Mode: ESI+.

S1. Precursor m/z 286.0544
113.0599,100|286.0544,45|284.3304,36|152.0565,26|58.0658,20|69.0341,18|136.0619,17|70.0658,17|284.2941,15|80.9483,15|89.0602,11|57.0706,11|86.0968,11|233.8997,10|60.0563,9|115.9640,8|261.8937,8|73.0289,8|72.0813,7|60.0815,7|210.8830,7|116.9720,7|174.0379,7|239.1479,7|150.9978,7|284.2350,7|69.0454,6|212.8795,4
By mass alone: 136.0619 C5H6N5+, 113.0599 C6H9O2+, 89.0602 C4H9O2+, 73.0289 C3H5O2+, 72.0813 C4H10N+, 70.0658 C4H8N+, 69.0454 C3H5N2+, 69.0341 C4H5O+, 60.0815 C3H10N+, 58.0658 C3H8N+. Often a marker: 136.0619 (protonated adenine), 70.0658 (proline immonium); isomers are possible. No formula scored well. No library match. RT 5.5 min.

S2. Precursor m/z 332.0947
196.0205,100|332.0947,61 precursor|91.0546,56 C7H7+|124.0870,51|207.1239,46 C9H19O5+|314.0839,42 C11H17NNaO8+ (loss of H2O)|165.1133,31 C7H17O4+|70.0657,29 C4H8N+|58.0659,19 C3H8N+|83.0608,13|72.0813,12 C4H10N+|240.2683,12|148.0868,12|330.1976,11|86.0969,10 C5H12N+|208.1268,7|231.0981,7|84.0813,6 C5H10N+|230.1400,6|84.0449,6 C4H6NO+|166.0977,6|292.0619,5|197.0238,5|125.0904,5|315.0886,4|272.0729,4|296.0741,4|274.0916,4
Ion formula probably C11H19NNaO9+. Another ion of the same compound would help confirm this. Confidence 0.87. RT 5.6 min.

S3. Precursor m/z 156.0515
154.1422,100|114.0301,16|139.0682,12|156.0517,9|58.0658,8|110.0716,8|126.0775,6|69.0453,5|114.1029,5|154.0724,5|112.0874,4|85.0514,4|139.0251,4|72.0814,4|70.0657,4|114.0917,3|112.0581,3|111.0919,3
No formula scored well. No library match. RT 5.5 min.

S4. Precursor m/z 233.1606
118.0864,100 C5H12NO2+|116.0820,31 C4H10N3O+|231.1431,26|72.0813,23 C4H10N+|70.0657,13 C4H8N+|124.0870,7 C6H10N3+|119.0899,6|125.0905,4|98.0715,4|74.0606,3|97.0288,3|57.0705,3|231.2510,3
Ion formula probably C9H21N4O3+. Confidence 0.55. RT 5.6 min.

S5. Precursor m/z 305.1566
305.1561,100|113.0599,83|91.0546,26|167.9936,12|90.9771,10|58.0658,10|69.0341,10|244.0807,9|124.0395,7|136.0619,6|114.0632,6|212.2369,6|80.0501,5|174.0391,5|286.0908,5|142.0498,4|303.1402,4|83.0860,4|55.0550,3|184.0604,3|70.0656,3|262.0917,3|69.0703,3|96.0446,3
By mass alone: 142.0498 C6H8NO3+, 124.0395 C6H6NO2+, 113.0599 C6H9O2+, 91.0546 C7H7+, 80.0501 C5H6N+, 69.0341 C4H5O+, 58.0658 C3H8N+. Often a marker: 91.0546 (benzyl or tropylium); isomers are possible. No formula scored well. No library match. RT 5.5 min.

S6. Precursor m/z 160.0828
115.0616,100|98.0353,66 C3H4N3O+ (loss of CH6N2O)|60.0563,22|90.9771,15|73.0402,10 C2H5N2O+ (loss of C2H5N3O)|158.0962,6|116.0651,3|160.0850,3 precursor
C4H10N5O2+; most likely C4H9N5O2 as [M+H]+. No structure assigned. Confidence 0.76. RT 5.6 min.

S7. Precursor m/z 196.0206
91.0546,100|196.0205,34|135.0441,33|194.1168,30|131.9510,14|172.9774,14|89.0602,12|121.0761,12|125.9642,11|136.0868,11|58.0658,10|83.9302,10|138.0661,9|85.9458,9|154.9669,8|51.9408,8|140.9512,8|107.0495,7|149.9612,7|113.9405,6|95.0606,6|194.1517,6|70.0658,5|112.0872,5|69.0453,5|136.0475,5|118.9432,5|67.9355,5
No formula scored well. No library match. RT 5.6 min.

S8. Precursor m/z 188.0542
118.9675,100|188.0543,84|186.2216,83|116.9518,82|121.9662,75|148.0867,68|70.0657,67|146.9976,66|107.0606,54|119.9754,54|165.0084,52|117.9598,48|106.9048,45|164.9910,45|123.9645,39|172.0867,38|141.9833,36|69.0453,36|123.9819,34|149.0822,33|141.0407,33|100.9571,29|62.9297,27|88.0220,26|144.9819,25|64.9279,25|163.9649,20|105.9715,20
By mass alone: 70.0657 C4H8N+, 69.0453 C3H5N2+. Often a marker: 70.0657 (proline immonium); isomers are possible. No formula scored well. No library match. RT 5.5 min.

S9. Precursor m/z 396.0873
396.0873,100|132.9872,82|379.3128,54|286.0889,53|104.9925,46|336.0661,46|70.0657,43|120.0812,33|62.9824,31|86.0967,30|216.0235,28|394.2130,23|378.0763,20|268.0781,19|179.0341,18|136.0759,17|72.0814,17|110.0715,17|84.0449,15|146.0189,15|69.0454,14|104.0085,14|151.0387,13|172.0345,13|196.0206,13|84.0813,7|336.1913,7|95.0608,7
Precursor loses C2H4O2 to 336.0661, C6H12O6 to 216.0235. By mass alone: 136.0759 C8H10NO+, 120.0812 C8H10N+, 110.0715 C5H8N3+, 95.0608 C5H7N2+, 86.0967 C5H12N+, 84.0813 C5H10N+, 84.0449 C4H6NO+, 72.0814 C4H10N+, 70.0657 C4H8N+, 69.0454 C3H5N2+. Often a marker: 136.0759 (tyrosine immonium), 120.0812 (phenylalanine immonium), 110.0715 (histidine immonium); isomers are possible. No formula scored well. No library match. RT 5.6 min.

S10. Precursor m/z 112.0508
112.0507,100 precursor|95.0244,13 C4H3N2O+ (loss of NH3)|69.0453,11 C3H5N2+ (loss of HNCO)|110.0715,6|83.0608,5|88.0046,4|70.0658,2|94.0403,1 C4H4N3+ (loss of H2O)|78.9994,1|89.0025,1|97.0097,1|87.0048,1|86.0606,1
[M+H]+ of C4H5N3O; a weak lead is Cytosine, N=c1ccnc(O)[nH]1 or something close to it. Confidence 0.53. RT 5.6 min.
Chance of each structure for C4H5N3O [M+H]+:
Cytosine, N=c1ccnc(O)[nH]1 (46%)
Isocytosine, Nc1nc(=O)cc[nH]1 (5%)
something else (49%)

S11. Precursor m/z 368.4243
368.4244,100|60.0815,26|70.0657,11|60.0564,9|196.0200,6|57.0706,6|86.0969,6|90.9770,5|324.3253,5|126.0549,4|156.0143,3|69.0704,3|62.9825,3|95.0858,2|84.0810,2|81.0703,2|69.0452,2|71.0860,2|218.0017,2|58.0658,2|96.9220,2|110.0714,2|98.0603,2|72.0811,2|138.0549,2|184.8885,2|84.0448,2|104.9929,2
Ion formula C25H54N+; adduct and structure open. RT 5.6 min.

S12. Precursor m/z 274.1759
86.0969,100 C5H12N+|157.1335,59 C8H17N2O+|121.0285,50 C7H5O2+|185.1285,36 C9H17N2O2+ (loss of C3H7NO2)|70.0657,23 C4H8N+|167.0337,21|197.0444,18|88.0761,15 C4H10NO+|60.0451,14 C2H6NO+|84.0450,11 C4H6NO+|254.2474,11|196.0600,10|57.0707,9 C4H9+|106.0865,9 C4H12NO2+|272.2602,9|151.0389,9|84.0814,9 C5H10N+|120.0446,7 C7H6NO+|112.0396,7 C5H6NO2+|68.0501,7 C4H6N+|214.0717,7|256.2636,7|179.0338,7|103.0392,7 C4H7O3+|96.0447,6 C5H6NO+|126.0662,6 C5H8N3O+|150.0550,6 C8H8NO2+|215.0546,6
Ion formula probably C12H24N3O4+. Confidence 0.59. RT 5.6 min.
Chance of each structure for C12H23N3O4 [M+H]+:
Ala-Leu-Ala, CC(C)CC(NC(=O)C(C)N)C(=O)NC(C)C(=O)O (19%)
Leu-Ala-Ala, CC(C)CC(N)C(=O)NC(C)C(=O)NC(C)C(=O)O (14%)
Ala-Ile-Ala, CCC(C)C(NC(=O)C(C)N)C(=O)NC(C)C(=O)O (7%)
Ile-Ala-Ala, CCC(C)C(N)C(=O)NC(C)C(=O)NC(C)C(=O)O (6%)
something else (54%)

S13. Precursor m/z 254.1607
195.1128,100 C10H15N2O2+ (loss of CH5N3)|254.1607,89 precursor|184.8890,40|70.0657,21 C4H8N+|167.1179,18 C9H15N2O+ (loss of C2H5N3O)|125.0709,15 C6H9N2O+|196.1160,13|98.0604,11 C5H8NO+|207.9809,11|194.1289,10 C10H16N3O+ (loss of CH4N2O)|230.0096,9|112.0509,7 C4H6N3O+|57.0706,6 C4H9+|95.0860,6 C7H11+|87.0445,5 C4H7O2+|107.0608,5 C6H7N2+|109.1013,5 C8H13+|81.0704,4 C6H9+|232.0078,4|69.0452,4 C3H5N2+|69.0705,4 C5H9+|172.0870,4 C10H10N3+ (loss of CH10N2O2)|83.0860,4 C6H11+|185.8891,4|208.9877,4|69.9444,3|55.0550,3|213.1128,3
C11H20N5O2+; most likely C11H19N5O2 as [M+H]+. No structure assigned. Class: Carboxylic acids and derivatives. Confidence 0.75. RT 5.6 min.
Chance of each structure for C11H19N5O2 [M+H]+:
Verpacamide A, NC(N)=NCCCC1NC(=O)C2CCCN2C1=O (43%)
something else (57%)

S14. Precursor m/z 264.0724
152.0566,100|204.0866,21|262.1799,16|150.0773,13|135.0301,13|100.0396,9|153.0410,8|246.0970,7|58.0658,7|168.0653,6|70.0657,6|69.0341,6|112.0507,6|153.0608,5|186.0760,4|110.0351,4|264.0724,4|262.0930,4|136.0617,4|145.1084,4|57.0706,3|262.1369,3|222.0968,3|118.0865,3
Precursor loses C5H7NO3 to 135.0301. Tentative formulas, best first: C10H10N5O4+ (65% of fragment height); C10H18NO3S2+ (52% of fragment height). The first would be C10H9N5O4 as [M+H]+. Under C10H10N5O4+: main product ions: 168.0653 C8H10NO3+, 153.0410 C5H5N4O2+, 152.0566 C5H6N5O+, 150.0773 C6H8N5+, 135.0301 C5H3N4O+, 112.0507 C4H6N3O+, 110.0351 C4H4N3O+, 100.0396 C4H6NO2+, 69.0341 C4H5O+. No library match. RT 5.6 min.

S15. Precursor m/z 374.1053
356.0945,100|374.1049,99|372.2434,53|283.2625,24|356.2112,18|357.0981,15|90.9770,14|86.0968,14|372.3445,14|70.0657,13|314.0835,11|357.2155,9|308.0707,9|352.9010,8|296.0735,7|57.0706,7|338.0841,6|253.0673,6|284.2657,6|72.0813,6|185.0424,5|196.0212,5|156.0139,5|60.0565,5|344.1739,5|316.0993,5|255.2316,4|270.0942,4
Ion formula probably C13H21NNaO10+. This scan alone may not settle the call. RT 5.6 min.

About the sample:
MS platform: Q Exactive
Study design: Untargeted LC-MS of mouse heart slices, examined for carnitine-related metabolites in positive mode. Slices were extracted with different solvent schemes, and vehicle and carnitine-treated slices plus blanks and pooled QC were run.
Run type: blank
Method: C8 column, positive mode, Q Exactive
Study: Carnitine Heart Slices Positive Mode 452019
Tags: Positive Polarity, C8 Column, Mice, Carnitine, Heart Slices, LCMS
